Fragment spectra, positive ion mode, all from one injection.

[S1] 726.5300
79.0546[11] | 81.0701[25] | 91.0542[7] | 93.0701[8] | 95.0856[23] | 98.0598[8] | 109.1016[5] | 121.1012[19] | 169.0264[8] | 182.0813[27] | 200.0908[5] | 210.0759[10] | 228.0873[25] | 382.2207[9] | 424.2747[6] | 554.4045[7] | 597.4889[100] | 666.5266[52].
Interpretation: Neutral losses: C5H7NO3 to 597.4889. Tentative formulas, best first: C44H72NO7+, score 0.64. Top candidate: [M+H]+ of C44H71NO7. Under C44H72NO7+: main product ions: 597.4889 C39H65O4+, 554.4045 C31H56NO7+, 382.2207 C20H32NO6+, 228.0873 C10H14NO5+, 210.0759 C10H12NO4+, 200.0908 C9H14NO4+, 182.0813 C9H12NO3+, 121.1012 C9H13+, 109.1016 C8H13+, 98.0598 C5H8NO+, 95.0856 C7H11+, 93.0701 C7H9+, 91.0542 C7H7+, 81.0701 C6H9+, 79.0546 C6H7+. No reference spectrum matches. Eluted at 406 s.

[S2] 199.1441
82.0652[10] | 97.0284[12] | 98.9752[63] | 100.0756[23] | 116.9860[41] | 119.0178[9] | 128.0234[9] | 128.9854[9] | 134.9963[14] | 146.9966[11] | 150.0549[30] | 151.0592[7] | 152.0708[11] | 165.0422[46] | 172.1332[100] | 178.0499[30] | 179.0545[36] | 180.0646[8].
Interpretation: Ion formula probably C10H19N2O2+. Much of the strong signal is not assigned to this ion. Eluted at 140 s.

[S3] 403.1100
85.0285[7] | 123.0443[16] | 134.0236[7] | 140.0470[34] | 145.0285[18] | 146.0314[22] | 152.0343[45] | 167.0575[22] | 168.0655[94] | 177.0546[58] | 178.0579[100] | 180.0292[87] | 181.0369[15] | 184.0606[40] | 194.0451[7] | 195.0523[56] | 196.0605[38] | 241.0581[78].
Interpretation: Neutral losses: C6H10O5 to 241.0581. Fragments with one fitting formula: 123.0443 C7H7O2+, 85.0285 C4H5O2+. Tentative formulas, best first: C14H19N4O10+, score 0.30. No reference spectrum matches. Eluted at 123 s.

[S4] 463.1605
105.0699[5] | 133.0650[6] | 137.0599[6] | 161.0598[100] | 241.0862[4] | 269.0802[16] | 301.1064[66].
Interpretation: Ion formula probably C23H27O10+. Estimated probability 0.87. Eluted at 180 s.
Fragment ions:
105.0699 = C8H9+
133.0650 = C9H9O+
137.0599 = C8H9O2+
161.0598 = C10H9O2+
269.0802 = C16H13O4+ (C7H14O6 lost)
301.1064 = C17H17O5+ (C6H10O5 lost)

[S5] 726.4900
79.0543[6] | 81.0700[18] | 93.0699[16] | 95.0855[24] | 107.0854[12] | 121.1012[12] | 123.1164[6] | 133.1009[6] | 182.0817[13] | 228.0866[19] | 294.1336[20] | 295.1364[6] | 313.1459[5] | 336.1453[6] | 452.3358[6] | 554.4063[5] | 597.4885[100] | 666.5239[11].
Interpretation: Fragments with one fitting formula: 133.1009 C10H13+, 123.1164 C9H15+, 121.1012 C9H13+, 107.0854 C8H11+, 95.0855 C7H11+, 93.0699 C7H9+, 81.0700 C6H9+, 79.0543 C6H7+. No formula scored well. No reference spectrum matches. Eluted at 385 s.

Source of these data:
Organism: Zea mays, Bacillus subtilis
Instrument: Q-Exactive
Preparation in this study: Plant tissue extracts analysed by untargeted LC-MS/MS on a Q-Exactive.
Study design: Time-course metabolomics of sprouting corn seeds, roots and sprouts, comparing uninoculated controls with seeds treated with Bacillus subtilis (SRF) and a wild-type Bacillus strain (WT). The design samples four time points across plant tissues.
This injection: material: root; time: time point T4
Title: Corn Time Laps II
MassIVE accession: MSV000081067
